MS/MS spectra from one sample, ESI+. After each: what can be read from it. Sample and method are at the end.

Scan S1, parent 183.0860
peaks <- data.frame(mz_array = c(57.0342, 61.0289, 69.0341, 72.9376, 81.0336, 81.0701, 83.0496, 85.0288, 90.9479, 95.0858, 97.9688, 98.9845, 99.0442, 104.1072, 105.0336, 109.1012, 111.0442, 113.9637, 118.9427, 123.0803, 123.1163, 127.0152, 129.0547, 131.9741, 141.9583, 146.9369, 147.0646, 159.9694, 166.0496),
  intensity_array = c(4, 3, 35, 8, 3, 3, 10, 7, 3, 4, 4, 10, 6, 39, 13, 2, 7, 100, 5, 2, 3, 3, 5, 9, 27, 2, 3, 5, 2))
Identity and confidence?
Composition C6H15O6+; not identified further. Some main peaks are unassigned, so the spectrum may be mixed. RT = 2.5 min

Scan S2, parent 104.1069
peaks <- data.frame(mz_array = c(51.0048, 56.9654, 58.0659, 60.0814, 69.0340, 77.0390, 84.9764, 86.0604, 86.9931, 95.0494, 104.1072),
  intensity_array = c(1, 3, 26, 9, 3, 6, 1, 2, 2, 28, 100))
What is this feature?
Best ion formula, uncertain: C5H14NO+. RT = 2.5 min

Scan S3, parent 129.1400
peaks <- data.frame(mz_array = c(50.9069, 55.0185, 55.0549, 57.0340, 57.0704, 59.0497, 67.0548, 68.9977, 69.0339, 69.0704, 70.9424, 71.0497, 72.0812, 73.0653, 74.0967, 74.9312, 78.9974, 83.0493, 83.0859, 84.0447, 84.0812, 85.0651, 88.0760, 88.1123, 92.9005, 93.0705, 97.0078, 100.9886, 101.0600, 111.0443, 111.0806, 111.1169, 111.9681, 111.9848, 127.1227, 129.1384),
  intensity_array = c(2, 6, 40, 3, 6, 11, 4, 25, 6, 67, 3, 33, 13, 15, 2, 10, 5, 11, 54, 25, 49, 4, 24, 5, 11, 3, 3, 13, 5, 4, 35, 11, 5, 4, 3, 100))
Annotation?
Ion C7H17N2+, likely [M+H]+ of C7H16N2; structure open. RT = 2.6 min

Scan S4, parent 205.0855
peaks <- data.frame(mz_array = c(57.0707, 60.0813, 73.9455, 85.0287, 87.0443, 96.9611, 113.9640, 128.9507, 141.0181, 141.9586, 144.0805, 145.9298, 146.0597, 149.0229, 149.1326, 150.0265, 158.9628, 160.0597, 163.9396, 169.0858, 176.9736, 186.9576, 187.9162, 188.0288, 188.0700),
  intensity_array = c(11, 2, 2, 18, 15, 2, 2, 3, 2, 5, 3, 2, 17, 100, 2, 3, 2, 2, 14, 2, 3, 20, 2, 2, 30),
  label = c("C4H9+", NA, NA, "C4H5O2+", "C4H7O2+", NA, NA, NA, NA, NA, NA, NA, NA, "C8H5O3+", NA, NA, NA, NA, NA, NA, NA, NA, NA, NA, NA))
Identity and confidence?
Composition C12H13O3+; not identified further. This scan alone may not settle the call. (p = 0.96). RT = 2.6 min.
Ranked candidates for C12H14O4 [M+H-H2O]+: Diethyl phthalate, CCOC(=O)c1ccccc1C(=O)OCC 23%; Monobutyl phthalate, CCCCOC(=O)c1ccccc1C(=O)O 12%; not listed 65%

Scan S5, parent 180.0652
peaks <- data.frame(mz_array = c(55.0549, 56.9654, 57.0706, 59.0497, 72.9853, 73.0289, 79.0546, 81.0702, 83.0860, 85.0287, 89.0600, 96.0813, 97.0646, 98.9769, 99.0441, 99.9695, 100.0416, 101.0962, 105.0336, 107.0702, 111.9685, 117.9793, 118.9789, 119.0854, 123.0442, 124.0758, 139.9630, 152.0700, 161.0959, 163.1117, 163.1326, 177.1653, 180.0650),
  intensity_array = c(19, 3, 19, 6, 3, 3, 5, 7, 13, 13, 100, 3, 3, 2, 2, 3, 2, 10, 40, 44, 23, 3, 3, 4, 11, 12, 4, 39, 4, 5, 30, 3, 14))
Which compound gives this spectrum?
Ion C9H10NO3+, likely [M+H]+ of C9H9NO3; structure open. RT = 2.6 min

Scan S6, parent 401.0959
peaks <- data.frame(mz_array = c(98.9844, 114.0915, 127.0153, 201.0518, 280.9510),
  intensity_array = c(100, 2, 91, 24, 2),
  label = c("H4O4P+", NA, "C2H8O4P+", "C5H14O6P+", NA))
What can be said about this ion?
Best ion formula, uncertain: C10H27O12P2+. (p = 0.81). RT = 2.6 min.
Ranked candidates for C5H13O6P [2M+H]+: 2,3-dihydroxypropyl ethyl hydrogen phosphate, CCOP(=O)(O)OCC(O)CO 30%; 1,3-dihydroxypropan-2-yl ethyl hydrogen phosphate, CCOP(=O)(O)OC(CO)CO 19%; not listed 51%

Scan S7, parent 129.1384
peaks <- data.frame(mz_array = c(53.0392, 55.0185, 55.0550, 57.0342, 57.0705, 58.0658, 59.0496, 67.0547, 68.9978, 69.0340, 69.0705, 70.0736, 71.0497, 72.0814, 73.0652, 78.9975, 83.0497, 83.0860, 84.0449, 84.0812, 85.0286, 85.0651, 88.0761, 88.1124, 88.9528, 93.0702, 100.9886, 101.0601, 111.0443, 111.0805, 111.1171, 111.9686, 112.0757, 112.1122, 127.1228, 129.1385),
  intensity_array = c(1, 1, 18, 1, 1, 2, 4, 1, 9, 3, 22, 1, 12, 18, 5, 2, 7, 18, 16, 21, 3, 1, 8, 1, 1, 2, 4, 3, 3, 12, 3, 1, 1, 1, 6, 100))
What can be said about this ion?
Ion C7H17N2+, likely [M+H]+ of C7H16N2; structure open. RT = 2.5 min

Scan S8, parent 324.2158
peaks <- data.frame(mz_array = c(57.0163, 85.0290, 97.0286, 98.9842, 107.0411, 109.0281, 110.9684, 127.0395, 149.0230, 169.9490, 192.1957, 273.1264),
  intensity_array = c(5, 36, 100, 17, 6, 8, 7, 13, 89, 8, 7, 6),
  label = c(NA, "C4H5O2+", "C5H5O2+", NA, NA, "C6H5O2+", NA, "C6H7O3+", "C8H5O3+", NA, NA, NA))
Best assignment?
[M+NH4]+ of C18H26O4; a weak lead is Dipentyl phthalate, CCCCCOC(=O)c1ccccc1C(=O)OCCCCC or something close to it. Class: Benzene and substituted derivatives. (p = 0.64). RT = 2.6 min.
Ranked candidates for C18H26O4 [M+NH4]+: Dipentyl phthalate, CCCCCOC(=O)c1ccccc1C(=O)OCCCCC 37%; Monoisodecyl phthalate, CC(C)CCCCCCCOC(=O)c1ccccc1C(=O)O 4%; 2-O-heptyl 1-O-propyl benzene-1,2-dicarboxylate, CCCCCCCOC(=O)c1ccccc1C(=O)OCCC 4%; not listed 55%

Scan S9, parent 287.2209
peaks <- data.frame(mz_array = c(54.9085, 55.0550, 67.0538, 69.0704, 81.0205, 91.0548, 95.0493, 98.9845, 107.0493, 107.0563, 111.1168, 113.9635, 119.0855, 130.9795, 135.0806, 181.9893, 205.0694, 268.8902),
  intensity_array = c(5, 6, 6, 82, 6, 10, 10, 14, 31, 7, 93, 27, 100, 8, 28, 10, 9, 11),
  label = c(NA, "C4H7+", "C5H7+", "C5H9+", NA, "C7H7+", "C6H7O+", NA, "C7H7O+", NA, "C8H15+", NA, "C9H11+", NA, "C9H11O+", NA, NA, NA))
What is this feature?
[M+H]+ of C16H30O4, probably 2,2,4-Trimethyl-1,3-pentadienol diisobutyrate, CC(C)C(=O)OCC(C)(C)C(OC(=O)C(C)C)C(C)C. (p = 0.79). RT = 2.5 min.
Ranked candidates for C16H30O4 [M+H]+: 2,2,4-Trimethyl-1,3-pentadienol diisobutyrate, CC(C)C(=O)OCC(C)(C)C(OC(=O)C(C)C)C(C)C 79%; not listed 21%

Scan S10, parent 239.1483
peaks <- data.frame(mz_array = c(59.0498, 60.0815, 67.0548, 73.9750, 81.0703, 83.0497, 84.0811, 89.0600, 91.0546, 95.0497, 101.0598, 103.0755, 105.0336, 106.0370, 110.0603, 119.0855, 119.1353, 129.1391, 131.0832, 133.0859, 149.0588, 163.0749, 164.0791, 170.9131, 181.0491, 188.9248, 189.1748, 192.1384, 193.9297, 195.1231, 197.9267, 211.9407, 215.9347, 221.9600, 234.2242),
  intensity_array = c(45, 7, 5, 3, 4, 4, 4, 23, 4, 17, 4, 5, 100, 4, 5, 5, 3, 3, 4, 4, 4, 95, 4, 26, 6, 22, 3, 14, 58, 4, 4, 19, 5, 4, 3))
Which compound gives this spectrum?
Composition C10H23O6+; not identified further. This ion alone may not settle the call. Some main peaks are unassigned, so the spectrum may be mixed. RT = 2.5 min

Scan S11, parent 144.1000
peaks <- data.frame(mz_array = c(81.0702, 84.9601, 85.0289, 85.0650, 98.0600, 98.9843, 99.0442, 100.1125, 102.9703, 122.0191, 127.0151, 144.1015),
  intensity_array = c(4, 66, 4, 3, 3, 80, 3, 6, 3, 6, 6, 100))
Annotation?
Best ion formula, uncertain: C7H14NO2+. Some main peaks are unassigned, so the spectrum may be mixed. RT = 2.6 min

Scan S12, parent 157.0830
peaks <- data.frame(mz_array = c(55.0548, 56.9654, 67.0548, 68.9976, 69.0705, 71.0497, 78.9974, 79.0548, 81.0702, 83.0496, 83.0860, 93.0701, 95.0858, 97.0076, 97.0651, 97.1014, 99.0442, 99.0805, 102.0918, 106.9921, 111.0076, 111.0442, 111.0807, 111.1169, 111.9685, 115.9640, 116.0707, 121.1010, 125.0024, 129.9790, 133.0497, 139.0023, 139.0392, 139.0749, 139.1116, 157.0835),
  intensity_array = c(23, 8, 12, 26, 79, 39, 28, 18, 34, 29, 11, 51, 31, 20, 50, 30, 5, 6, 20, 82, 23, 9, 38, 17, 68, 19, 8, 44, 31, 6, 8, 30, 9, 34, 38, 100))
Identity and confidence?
Best ion formula, uncertain: C6H14NaO3+. This scan alone may not settle the call. RT = 2.5 min

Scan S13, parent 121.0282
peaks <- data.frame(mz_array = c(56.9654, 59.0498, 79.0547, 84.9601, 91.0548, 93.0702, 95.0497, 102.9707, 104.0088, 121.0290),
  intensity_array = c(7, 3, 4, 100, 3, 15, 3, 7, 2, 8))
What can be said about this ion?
Best ion formula, uncertain: C7H5O2+. This scan alone may not settle the call. Some main peaks are unassigned, so the spectrum may be mixed. RT = 2.6 min

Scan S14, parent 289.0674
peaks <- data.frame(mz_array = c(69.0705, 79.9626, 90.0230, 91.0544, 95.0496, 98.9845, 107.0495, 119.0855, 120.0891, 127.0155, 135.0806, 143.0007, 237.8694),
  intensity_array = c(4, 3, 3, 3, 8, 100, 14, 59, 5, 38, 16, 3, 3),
  label = c(NA, NA, NA, NA, "C6H7O+", "H4O4P+", "C7H7O+", NA, NA, "C2H8O4P+", NA, NA, NA))
Best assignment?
Ion C8H18O9P+, likely [M+H]+ of C8H17O9P; structure open. (p = 0.81). RT = 2.5 min.
Ranked candidates for C8H17O9P [M+H]+: ethyl (2,3,4,5,6-pentahydroxycyclohexyl) hydrogen phosphate, CCOP(=O)(O)OC1C(O)C(O)C(O)C(O)C1O 46%; not listed 54%

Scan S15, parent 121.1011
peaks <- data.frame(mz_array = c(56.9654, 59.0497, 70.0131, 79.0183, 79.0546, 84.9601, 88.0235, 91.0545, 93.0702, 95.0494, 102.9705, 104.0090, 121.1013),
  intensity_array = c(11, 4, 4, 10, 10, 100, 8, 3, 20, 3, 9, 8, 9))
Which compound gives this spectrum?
Composition C9H13+; not identified further. This scan alone may not settle the call. Some main peaks are unassigned, so the spectrum may be mixed. RT = 2.6 min

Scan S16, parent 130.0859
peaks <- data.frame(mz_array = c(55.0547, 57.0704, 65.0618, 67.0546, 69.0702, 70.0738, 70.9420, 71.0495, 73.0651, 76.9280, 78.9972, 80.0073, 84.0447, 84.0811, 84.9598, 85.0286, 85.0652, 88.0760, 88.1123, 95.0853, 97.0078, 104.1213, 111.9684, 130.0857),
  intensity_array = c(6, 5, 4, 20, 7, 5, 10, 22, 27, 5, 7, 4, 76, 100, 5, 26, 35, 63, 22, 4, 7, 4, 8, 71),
  label = c("C4H7+", "C4H9+", NA, "C5H7+", "C5H9+", NA, NA, "C4H7O+", "C4H9O+", NA, NA, NA, "C4H6NO+", "C5H10N+", NA, "C4H5O2+", "C5H9O+", "C4H10NO+", NA, NA, NA, NA, NA, "C6H12NO2+ precursor"))
Best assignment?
Ion C6H12NO2+, likely [M+H]+ of C6H11NO2; structure open. (p = 0.80). RT = 2.7 min.
Ranked candidates for C6H11NO2 [M+H]+: 2-iminohexanoic acid, CCCCC(=N)C(=O)O 6%; vigabatrin, C=CC(N)CCC(=O)O 6%; 2-imino-3-methylpentanoic acid, CCC(C)C(=N)C(=O)O 5%; not listed 83%

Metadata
Listed for the study as a whole: Bacteria, Fungi
MS platform: Q Exactive Plus
Preparation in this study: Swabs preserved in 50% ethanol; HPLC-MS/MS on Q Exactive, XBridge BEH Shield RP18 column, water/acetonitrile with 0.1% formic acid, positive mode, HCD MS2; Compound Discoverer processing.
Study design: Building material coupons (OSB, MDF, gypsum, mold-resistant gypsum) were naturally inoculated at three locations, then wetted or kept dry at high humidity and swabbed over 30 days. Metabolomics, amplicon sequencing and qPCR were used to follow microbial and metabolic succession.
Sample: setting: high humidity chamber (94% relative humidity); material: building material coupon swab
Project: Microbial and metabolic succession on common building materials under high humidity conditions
Keywords: metabolomics, built environment
Repository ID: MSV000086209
